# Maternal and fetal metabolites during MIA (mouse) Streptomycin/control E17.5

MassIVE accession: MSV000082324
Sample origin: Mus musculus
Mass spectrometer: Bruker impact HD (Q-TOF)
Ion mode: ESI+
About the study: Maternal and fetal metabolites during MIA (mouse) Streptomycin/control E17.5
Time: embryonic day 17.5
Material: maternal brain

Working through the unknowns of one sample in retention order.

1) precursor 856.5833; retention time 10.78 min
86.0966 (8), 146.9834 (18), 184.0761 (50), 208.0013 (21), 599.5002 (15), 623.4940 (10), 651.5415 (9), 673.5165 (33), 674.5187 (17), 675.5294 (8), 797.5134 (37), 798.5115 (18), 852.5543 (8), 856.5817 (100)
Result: Tentative composition C48H84NNaO8P+. Class: Glycerophospholipids. (p = 0.74).
Assigned peaks: 86.0966 = C5H12N+ | 184.0761 = C12H10NO+ | 599.5002 = C37H68NaO4+ | 797.5134 = C45H75NaO8P+ | 856.5817 = precursor

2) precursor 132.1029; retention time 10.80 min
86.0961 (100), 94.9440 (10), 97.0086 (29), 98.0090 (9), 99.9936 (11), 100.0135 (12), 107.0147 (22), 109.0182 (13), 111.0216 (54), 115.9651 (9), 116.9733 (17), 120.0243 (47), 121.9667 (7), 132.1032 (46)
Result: Ion C6H14NO2+, likely [M+H]+ of C6H13NO2; structure open. Much of the strong signal is not assigned to this ion.

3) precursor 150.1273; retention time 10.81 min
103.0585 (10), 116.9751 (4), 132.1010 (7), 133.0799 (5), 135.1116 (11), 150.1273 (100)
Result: Tentative composition C10H16N+.
